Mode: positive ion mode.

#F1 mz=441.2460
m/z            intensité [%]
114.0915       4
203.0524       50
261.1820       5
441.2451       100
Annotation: Low-mass fragments fit 114.0915 C6H12NO+. No formula scored well. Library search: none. RT = 180 s

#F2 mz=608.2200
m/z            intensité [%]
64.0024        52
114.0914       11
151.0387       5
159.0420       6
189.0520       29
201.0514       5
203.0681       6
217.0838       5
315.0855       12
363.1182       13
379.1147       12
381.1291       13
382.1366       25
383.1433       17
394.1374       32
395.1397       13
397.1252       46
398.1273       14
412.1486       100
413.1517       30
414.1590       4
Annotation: Ion formula probably C31H36NaO11+. The selected precursor is its M+1 isotope peak. RT = 183 s

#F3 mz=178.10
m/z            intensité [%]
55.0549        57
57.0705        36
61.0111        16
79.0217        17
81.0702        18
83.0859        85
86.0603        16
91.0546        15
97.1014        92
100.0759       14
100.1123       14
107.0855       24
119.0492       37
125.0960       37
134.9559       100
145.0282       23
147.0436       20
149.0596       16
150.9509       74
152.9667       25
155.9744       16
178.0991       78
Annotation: Low-mass fragments fit 125.0960 C8H13O+, 107.0855 C8H11+, 100.1123 C6H14N+, 100.0759 C5H10NO+, 97.1014 C7H13+, 86.0603 C4H8NO+, 83.0859 C6H11+, 57.0705 C4H9+. No formula scored well. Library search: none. RT = 186 s

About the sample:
Organism or sample type: Euphorbiaceae
MS platform: Q-Exactive Plus
Preparation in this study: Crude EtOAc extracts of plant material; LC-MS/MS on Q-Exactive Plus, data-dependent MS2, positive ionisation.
Extract: ethyl acetate
Setting: New Caledonia
Method: Q-Exactive Plus, ddMS2, positive mode
Material: plant crude extract
Project: New Caledonian Euphorbiaceae part2
